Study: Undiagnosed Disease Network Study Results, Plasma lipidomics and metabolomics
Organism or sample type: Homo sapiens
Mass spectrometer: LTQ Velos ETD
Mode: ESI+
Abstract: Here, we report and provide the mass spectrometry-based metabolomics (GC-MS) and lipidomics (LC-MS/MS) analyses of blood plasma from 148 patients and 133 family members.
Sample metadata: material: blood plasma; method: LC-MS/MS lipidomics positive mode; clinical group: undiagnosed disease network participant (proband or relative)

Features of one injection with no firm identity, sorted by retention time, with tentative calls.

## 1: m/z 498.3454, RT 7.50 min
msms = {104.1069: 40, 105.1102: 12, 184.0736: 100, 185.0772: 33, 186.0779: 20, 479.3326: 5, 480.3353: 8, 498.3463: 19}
Tentative composition C24H51NO7P+. What was isolated is the M+2 isotope of that ion. Estimated probability 0.58.

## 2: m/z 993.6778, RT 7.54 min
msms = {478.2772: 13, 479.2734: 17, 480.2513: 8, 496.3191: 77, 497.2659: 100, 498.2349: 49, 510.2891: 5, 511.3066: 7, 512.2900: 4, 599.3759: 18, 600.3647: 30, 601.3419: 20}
Tentative composition C48H101N2O14P2+. What was isolated is the M+2 isotope of that ion. Estimated probability 0.87.

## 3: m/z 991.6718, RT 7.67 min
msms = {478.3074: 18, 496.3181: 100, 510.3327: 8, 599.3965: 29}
Ion formula C48H101N2O14P2+; adduct and structure open. A better scan would help confirm this. Estimated probability 0.96.
Annotated peaks: 496.3181: C27H47NO5P+ | 599.3965: C28H61N2O7P2+

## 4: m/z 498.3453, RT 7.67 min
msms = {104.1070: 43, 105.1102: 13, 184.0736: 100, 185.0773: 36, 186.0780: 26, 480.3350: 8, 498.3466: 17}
Tentative composition C24H51NO7P+. What was isolated is the M+2 isotope of that ion. Estimated probability 0.57.

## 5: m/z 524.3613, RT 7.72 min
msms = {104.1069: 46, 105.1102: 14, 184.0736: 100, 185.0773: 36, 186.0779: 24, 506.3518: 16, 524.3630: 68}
Ion formula C26H53NO7P+; adduct and structure open. Class: Glycerophospholipids. What was isolated is the M+2 isotope of that ion. Estimated probability 0.95.

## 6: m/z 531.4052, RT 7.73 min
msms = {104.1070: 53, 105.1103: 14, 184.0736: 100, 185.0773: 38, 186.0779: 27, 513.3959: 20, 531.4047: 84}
Losses from the precursor: H2O to 513.3959. Low-mass fragments fit 104.1070 C5H14NO+. Possible markers: 104.1070 (choline).

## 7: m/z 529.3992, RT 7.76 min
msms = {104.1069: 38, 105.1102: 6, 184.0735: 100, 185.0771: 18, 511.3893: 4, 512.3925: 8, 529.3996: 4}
Low-mass fragments fit 104.1069 C5H14NO+. Possible markers: 104.1069 (choline). Tentative formulas, best first: C25H58N2O7P+ (79% of fragment height).

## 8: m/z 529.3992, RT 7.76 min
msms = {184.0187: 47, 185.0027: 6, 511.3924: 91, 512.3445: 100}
Tentative composition C32H53N2O4+. Much of the strong signal is not assigned to this ion.

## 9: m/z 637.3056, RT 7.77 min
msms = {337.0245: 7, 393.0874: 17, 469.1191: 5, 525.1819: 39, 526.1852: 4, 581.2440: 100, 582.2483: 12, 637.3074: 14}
Tentative composition C33H51O8P2+. Estimated probability 0.58.
Annotated peaks: 337.0245: C11H15O8P2+ | 393.0874: C15H23O8P2+ | 469.1191: C21H27O8P2+ | 525.1819: C25H35O8P2+ | 581.2440: C29H43O8P2+ (loss of C4H8) | 637.3074: C33H51O8P2+ precursor
Candidates for C33H50O8P2 [M+H]+, with the chance of each: CC(C)(C)c1ccc(OP2(=O)OCC3(CO2)COP(=O)(Oc2ccc(C(C)(C)C)cc2C(C)(C)C)OC3)c(C(C)(C)C)c1: 0.47 | something else: 0.53

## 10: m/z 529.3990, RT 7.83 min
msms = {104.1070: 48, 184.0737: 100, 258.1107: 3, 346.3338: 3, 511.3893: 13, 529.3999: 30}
Losses from the precursor: H2O to 511.3893. Tentative formulas, best first: C32H53N2O4+ (89% of fragment height); C25H58N2O7P+ (96% of fragment height). The first would be C32H52N2O4 as [M+H]+. If C32H53N2O4+: peaks explained: 511.3893 C32H51N2O3+, 104.1070 C5H14NO+.

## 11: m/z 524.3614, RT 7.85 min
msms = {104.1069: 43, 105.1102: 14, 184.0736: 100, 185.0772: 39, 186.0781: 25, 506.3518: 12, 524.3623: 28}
Tentative composition C26H53NO7P+. Class: Glycerophospholipids. What was isolated is the M+2 isotope of that ion. Estimated probability 0.85.

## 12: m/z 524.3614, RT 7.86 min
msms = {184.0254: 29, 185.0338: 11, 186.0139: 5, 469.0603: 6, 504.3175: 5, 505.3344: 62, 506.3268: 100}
Tentative composition C26H53NO7P+. What was isolated is the M+2 isotope of that ion.

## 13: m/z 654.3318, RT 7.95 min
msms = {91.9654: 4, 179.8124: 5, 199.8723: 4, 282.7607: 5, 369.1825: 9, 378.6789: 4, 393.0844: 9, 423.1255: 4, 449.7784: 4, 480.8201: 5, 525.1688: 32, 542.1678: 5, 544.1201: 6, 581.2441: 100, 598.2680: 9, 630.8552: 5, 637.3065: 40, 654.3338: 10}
[M+NH4]+ of C33H50O8P2; a weak lead is CC(C)(C)c1ccc(OP2(=O)OCC3(CO2)COP(=O)(Oc2ccc(C(C)(C)C)cc2C(C)(C)C)OC3)c(C(C)(C)C)c1 or something close to it. Estimated probability 0.51.
Annotated peaks: 369.1825: C19H30O5P+ | 581.2441: C29H43O8P2+ (loss of C4H11N) | 598.2680: C29H46NO8P2+ (loss of C4H8) | 637.3065: C33H51O8P2+ (loss of NH3) | 654.3338: C33H54NO8P2+ precursor
Candidates for C33H50O8P2 [M+NH4]+, with the chance of each: CC(C)(C)c1ccc(OP2(=O)OCC3(CO2)COP(=O)(Oc2ccc(C(C)(C)C)cc2C(C)(C)C)OC3)c(C(C)(C)C)c1: 0.39 | something else: 0.61

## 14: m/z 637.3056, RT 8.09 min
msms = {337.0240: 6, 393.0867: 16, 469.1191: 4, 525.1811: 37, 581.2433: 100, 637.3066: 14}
Tentative composition C33H51O8P2+. This ion alone may not settle the call. Estimated probability 0.72.
Annotated peaks: 337.0240: C11H15O8P2+ | 393.0867: C15H23O8P2+ | 469.1191: C21H27O8P2+ | 525.1811: C25H35O8P2+ | 581.2433: C29H43O8P2+ (loss of C4H8) | 637.3066: C33H51O8P2+ precursor

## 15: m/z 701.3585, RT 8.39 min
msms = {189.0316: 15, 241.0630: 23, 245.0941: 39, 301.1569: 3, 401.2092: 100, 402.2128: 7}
Tentative composition C35H59O10P2+. Estimated probability 0.75.
Annotated peaks: 189.0316: C7H10O4P+ | 241.0630: C11H14O4P+ | 245.0941: C11H18O4P+ | 401.2092: C20H34O6P+

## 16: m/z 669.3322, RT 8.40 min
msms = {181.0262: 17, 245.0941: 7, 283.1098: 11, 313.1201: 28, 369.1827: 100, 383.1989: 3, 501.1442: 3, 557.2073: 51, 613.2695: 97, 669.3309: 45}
Losses from the precursor: C4H8 to 613.2695. Tentative formulas, best first: C41H46N2NaO5+ (100% of fragment height).
